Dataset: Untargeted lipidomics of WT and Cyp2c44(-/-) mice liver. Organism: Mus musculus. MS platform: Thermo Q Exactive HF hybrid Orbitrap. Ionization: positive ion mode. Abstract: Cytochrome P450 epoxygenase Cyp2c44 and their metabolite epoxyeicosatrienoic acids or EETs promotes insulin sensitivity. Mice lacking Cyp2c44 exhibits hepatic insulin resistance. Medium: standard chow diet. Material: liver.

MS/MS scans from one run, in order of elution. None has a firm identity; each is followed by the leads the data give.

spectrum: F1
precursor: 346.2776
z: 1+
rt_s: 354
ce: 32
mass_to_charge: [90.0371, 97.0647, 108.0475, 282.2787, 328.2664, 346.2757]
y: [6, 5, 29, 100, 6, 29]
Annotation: Tentative composition C19H40NO2S+. Estimated probability 0.68.
Fragment ions: m/z 90.0371 C3H8NS+; m/z 97.0647 C6H9O+; m/z 108.0475 C3H10NOS+; m/z 282.2787 C18H36NO+ (CH4OS lost); m/z 328.2664 C19H38NOS+ (H2O lost); m/z 346.2757 C19H40NO2S+ precursor

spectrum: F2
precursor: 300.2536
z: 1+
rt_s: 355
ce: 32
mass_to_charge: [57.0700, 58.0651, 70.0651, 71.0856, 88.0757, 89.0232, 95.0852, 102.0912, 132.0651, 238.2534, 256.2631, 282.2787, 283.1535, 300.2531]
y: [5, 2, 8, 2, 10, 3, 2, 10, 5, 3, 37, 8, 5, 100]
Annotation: Tentative composition C17H34NO3+. The call may need more than this one scan. Estimated probability 0.58.
Fragment ions: m/z 57.0700 C4H9+; m/z 71.0856 C5H11+; m/z 89.0232 C3H5O3+; m/z 95.0852 C7H11+; m/z 238.2534 C16H32N+ (CH2O3 lost); m/z 256.2631 C16H34NO+ (CO2 lost); m/z 300.2531 C17H34NO3+ precursor

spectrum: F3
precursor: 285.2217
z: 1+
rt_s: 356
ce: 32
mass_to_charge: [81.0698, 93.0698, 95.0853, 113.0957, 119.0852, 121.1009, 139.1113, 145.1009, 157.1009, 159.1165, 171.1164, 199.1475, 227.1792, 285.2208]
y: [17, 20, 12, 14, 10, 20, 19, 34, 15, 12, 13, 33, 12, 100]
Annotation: Tentatively the lipid FA 20:5 (C20H30O2, [M+H-H2O]+). Estimated probability 0.51.
Fragment ions: m/z 81.0698 C6H9+; m/z 93.0698 C7H9+; m/z 95.0853 C7H11+; m/z 113.0957 C7H13O+; m/z 119.0852 C9H11+; m/z 139.1113 C9H15O+; m/z 145.1009 C11H13+; m/z 157.1009 C12H13+; m/z 159.1165 C12H15+; m/z 171.1164 C13H15+; m/z 199.1475 C15H19+ (C5H10O lost); m/z 227.1792 C17H23+ (C3H6O lost); m/z 285.2208 C20H29O+ precursor
